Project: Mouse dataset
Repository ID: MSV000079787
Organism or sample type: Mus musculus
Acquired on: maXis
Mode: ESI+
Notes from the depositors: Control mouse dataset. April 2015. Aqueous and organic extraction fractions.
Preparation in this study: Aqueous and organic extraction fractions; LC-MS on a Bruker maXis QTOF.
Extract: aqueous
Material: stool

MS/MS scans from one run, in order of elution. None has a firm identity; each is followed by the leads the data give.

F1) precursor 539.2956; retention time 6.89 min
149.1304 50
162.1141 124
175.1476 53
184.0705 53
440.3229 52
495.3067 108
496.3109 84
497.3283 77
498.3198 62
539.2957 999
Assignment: Mass differences fit CO2 to 495.3067.

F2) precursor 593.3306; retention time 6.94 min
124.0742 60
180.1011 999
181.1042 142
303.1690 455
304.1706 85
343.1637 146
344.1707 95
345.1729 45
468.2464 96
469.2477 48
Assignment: [M+H]+ of C33H44N4O6; best candidate, uncertain: Urobilinogen, CCC1=C(C)C(Cc2[nH]c(Cc3[nH]c(CC4NC(=O)C(C)=C4CC)c(C)c3CCC(=O)O)c(CCC(=O)O)c2C)NC1=O. Estimated probability 0.65.
Peak assignments: 180.1011 C10H14NO2+; 303.1690 C17H23N2O3+; 343.1637 C19H23N2O4+; 468.2464 C26H34N3O5+; 469.2477 C30H33N2O3+
Possible structures for C33H44N4O6 [M+H]+ (probability): Urobilinogen, CCC1=C(C)C(Cc2[nH]c(Cc3[nH]c(CC4NC(=O)C(C)=C4CC)c(C)c3CCC(=O)O)c(CCC(=O)O)c2C)NC1=O 65%; CCC1=C(C)C(Cc2[nH]c(Cc3[nH]c(CC4NC(=O)C(CC)=C4C)c(C)c3CCC(=O)O)c(CCC(=O)O)c2C)NC1=O 6%; none of these 29%

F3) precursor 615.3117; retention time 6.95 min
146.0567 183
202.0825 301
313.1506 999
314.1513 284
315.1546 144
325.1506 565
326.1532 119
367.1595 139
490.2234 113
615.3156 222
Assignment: Ion formula probably C33H44N4NaO6+. Estimated probability 0.56.
Peak assignments: 146.0567 C7H9NNaO+; 615.3156 C33H44N4NaO6+ precursor
Possible structures for C33H44N4O6 [M+Na]+ (probability): Urobilinogen, CCC1=C(C)C(Cc2[nH]c(Cc3[nH]c(CC4NC(=O)C(C)=C4CC)c(C)c3CCC(=O)O)c(CCC(=O)O)c2C)NC1=O 46%; none of these 54%

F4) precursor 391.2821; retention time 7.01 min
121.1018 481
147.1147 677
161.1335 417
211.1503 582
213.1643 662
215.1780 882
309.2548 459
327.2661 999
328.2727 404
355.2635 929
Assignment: Ion formula C24H39O4+; adduct and structure open. This scan alone may not settle the call.

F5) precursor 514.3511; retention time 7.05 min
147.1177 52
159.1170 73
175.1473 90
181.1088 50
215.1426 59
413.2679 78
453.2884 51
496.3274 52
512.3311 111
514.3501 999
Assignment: Ion formula probably C31H48NO5+.

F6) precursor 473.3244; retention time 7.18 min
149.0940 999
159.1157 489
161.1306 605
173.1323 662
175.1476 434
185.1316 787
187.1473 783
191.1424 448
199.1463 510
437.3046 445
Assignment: C29H45O5+; most likely C29H44O5 as [M+H]+. No structure assigned. Estimated probability 0.90.
Peak assignments: 159.1157 C12H15+; 173.1323 C13H17+; 175.1476 C13H19+; 185.1316 C14H17+; 187.1473 C14H19+; 191.1424 C13H19O+; 199.1463 C15H19+; 437.3046 C29H41O3+ (2 H2O lost)

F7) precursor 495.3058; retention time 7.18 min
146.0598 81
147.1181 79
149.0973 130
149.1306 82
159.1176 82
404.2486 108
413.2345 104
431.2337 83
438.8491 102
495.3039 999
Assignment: Ion formula C29H44NaO5+; adduct and structure open. This ion alone may not settle the call.

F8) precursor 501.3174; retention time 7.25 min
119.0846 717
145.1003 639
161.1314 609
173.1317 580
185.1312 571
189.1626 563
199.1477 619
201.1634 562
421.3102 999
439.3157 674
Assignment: Ion formula probably C30H45O6+. This scan alone may not settle the call. Estimated probability 0.86.
Peak assignments: 119.0846 C9H11+; 145.1003 C11H13+; 161.1314 C12H17+; 173.1317 C13H17+; 185.1312 C14H17+; 189.1626 C14H21+; 199.1477 C15H19+; 201.1634 C15H21+; 421.3102 C29H41O2+ (CH4O4 lost)

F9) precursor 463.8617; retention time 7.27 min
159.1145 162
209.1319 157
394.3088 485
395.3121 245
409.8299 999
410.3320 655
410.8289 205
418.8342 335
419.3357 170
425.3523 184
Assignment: Mass differences fit 3 H2O to 409.8299.

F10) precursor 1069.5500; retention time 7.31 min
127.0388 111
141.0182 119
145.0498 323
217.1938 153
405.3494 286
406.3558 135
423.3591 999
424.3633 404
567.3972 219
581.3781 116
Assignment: Tentatively Soyasaponin bg, CC1=C(O)C(=O)CC(OC2CC(C)(C)CC3C4=CCC5C6(C)CCC(OC7OC(C(=O)O)C(O)C(O)C7OC7OC(CO)C(O)C(O)C7OC7OC(C)C(O)C(O)C7O)C(C)(CO)C6CCC5(C)C4(C)CCC23C)O1 or a related isomer (C54H84O21, [M+H]+). Estimated probability 0.70.
Peak assignments: 127.0388 C6H7O3+; 141.0182 C6H5O4+; 145.0498 C6H9O4+; 217.1938 C16H25+; 405.3494 C30H45+; 406.3558 C30H46+•; 423.3591 C30H47O+
Possible structures for C54H84O21 [M+H]+ (probability): Soyasaponin bg, CC1=C(O)C(=O)CC(OC2CC(C)(C)CC3C4=CCC5C6(C)CCC(OC7OC(C(=O)O)C(O)C(O)C7OC7OC(CO)C(O)C(O)C7OC7OC(C)C(O)C(O)C7O)C(C)(CO)C6CCC5(C)C4(C)CCC23C)O1 70%; none of these 30%

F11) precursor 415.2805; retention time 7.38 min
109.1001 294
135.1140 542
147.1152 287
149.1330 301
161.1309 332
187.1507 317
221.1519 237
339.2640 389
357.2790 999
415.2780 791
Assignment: Tentatively ChenoDeoxyCholic acid, CC(CCC(=O)O)C1CCC2C3C(O)CC4CC(O)CCC4(C)C3CCC12C or a related isomer (C24H40O4, [M+Na]+). Estimated probability 0.68.
Peak assignments: 109.1001 C8H13+; 147.1152 C11H15+; 161.1309 C12H17+; 221.1519 C14H21O2+; 339.2640 C22H36NaO+ (C2H4O3 lost); 357.2790 C24H37O2+ (H3NaO2 lost); 415.2780 C24H40NaO4+ precursor
Possible structures for C24H40O4 [M+Na]+ (probability): Deoxycholic acid, CC(CCC(=O)O)C1CCC2C3CCC4CC(O)CCC4(C)C3CC(O)C12C 10%; Hyodeoxycholic acid, CC(CCC(=O)O)C1CCC2C3CC(O)C4CC(O)CCC4(C)C3CCC12C 7%; ChenoDeoxyCholic acid, CC(CCC(=O)O)C1CCC2C3C(O)CC4CC(O)CCC4(C)C3CCC12C 5%; 1beta,3alpha-Dihydroxy-5beta-cholan-24-oic Acid, CC(CCC(=O)O)C1CCC2C3CCC4CC(O)CC(O)C4(C)C3CCC12C 3%; none of these 75%

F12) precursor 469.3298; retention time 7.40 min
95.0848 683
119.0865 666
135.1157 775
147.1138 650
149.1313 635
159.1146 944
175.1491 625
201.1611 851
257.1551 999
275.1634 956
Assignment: Ion formula C30H45O4+; adduct and structure open. This scan alone may not settle the call.

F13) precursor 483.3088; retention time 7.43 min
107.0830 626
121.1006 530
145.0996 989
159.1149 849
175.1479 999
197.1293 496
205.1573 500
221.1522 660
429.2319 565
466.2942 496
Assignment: Ion formula probably C30H43O5+. This ion alone may not settle the call. Much of the strong signal is not assigned to this ion.

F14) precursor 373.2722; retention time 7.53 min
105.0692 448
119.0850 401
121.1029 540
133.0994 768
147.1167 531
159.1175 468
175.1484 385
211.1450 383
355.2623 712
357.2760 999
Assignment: Ion formula C24H37O3+; adduct and structure open.

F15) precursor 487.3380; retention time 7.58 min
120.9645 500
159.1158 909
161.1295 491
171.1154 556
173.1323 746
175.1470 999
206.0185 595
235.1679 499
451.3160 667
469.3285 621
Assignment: Ion formula C30H47O5+; adduct and structure open. This scan alone may not settle the call. Estimated probability 0.93.
Peak assignments: 159.1158 C12H15+; 171.1154 C13H15+; 173.1323 C13H17+; 175.1470 C13H19+; 235.1679 C15H23O2+; 469.3285 C30H45O4+ (H2O lost)

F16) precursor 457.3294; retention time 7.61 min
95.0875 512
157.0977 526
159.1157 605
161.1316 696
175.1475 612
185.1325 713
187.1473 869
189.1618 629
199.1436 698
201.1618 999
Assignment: Ion formula probably C29H45O4+. This scan alone may not settle the call.

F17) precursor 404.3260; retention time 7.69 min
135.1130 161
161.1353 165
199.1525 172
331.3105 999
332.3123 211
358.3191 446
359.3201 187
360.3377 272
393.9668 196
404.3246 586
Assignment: Ion formula C24H42N3O2+; adduct and structure open. This scan alone may not settle the call. Much of the strong signal is not assigned to this ion.

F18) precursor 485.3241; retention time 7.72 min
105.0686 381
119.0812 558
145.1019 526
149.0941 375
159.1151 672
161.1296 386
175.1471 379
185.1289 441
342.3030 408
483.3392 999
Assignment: Ion formula probably C30H45O5+.

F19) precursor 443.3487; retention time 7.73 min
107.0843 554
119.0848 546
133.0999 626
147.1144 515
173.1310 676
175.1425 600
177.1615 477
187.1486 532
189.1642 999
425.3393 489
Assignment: Ion formula probably C27H48NaO3+. Estimated probability 0.55.
Peak assignments: 107.0843 C8H11+; 119.0848 C9H11+; 133.0999 C10H13+; 173.1310 C13H17+; 425.3393 C27H46NaO2+ (H2O lost)

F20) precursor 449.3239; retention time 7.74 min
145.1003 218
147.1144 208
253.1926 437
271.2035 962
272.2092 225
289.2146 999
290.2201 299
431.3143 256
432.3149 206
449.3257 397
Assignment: Ion formula probably C27H45O5+. Estimated probability 0.87.
Peak assignments: 145.1003 C11H13+; 271.2035 C19H27O+; 289.2146 C19H29O2+; 431.3143 C27H43O4+ (H2O lost); 449.3257 C27H45O5+ precursor
Possible structures for C27H44O5 [M+H]+ (probability): Paniculogenin, CC1COC2(OC3CC4C5CC(O)C6CC(O)CCC6(C)C5CCC4(C)C3C2C)C(O)C1 21%; CC1C2C(CC3C4CCC5CC(O)CC(O)C5(C)C4CCC32C)OC12CCC(C)(O)CO2 10%; Asperagenin, CC1C2C(CC3C4CC(O)C5CC(O)CCC5(C)C4CCC32C)OC12CCC(C)(O)CO2 3%; none of these 66%

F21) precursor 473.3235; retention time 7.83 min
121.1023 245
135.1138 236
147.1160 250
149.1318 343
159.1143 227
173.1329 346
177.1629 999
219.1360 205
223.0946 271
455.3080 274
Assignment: Ion formula probably C29H45O5+. This scan alone may not settle the call.

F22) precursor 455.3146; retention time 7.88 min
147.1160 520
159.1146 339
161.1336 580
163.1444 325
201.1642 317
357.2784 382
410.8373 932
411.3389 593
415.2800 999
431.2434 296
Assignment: Ion formula probably C29H43O4+. Much of the strong signal is not assigned to this ion.

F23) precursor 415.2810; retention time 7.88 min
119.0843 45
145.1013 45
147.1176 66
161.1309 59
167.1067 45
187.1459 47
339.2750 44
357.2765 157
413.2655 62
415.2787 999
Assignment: C24H40NaO4+; most likely C24H40O4 as [M+Na]+. No structure assigned.

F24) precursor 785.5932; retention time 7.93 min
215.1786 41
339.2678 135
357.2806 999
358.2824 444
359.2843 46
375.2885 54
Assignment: Ion formula C48H81O8+; adduct and structure open.

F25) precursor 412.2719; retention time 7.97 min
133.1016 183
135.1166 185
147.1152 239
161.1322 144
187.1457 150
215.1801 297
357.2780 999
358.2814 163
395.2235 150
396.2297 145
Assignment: Small ions: 161.1322 C12H17+, 135.1166 C10H15+.

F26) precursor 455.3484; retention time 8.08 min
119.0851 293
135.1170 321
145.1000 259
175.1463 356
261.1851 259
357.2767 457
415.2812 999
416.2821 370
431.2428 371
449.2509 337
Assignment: Ion formula probably C30H47O3+. This scan alone may not settle the call.

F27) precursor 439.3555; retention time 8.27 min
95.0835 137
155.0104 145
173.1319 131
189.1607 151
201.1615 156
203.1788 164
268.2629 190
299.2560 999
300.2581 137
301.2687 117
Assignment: Ion formula probably C30H47O2+. This scan alone may not settle the call. Much of the strong signal is not assigned to this ion.

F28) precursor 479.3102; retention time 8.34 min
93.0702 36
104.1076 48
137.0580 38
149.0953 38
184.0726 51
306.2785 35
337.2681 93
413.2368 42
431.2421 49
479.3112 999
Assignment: Small ions: 93.0702 C7H9+.

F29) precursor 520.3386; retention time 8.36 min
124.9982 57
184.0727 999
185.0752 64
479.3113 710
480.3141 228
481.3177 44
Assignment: Ion formula C26H51NO7P+; adduct and structure open. This scan alone may not settle the call. Estimated probability 0.95.
Peak assignments: 184.0727 C5H15NO4P+; 479.3113 C24H48O7P+ (C2H3N lost)

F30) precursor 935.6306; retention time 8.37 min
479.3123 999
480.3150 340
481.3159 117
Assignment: Ion formula probably C58H88NaO8+. Estimated probability 0.74.
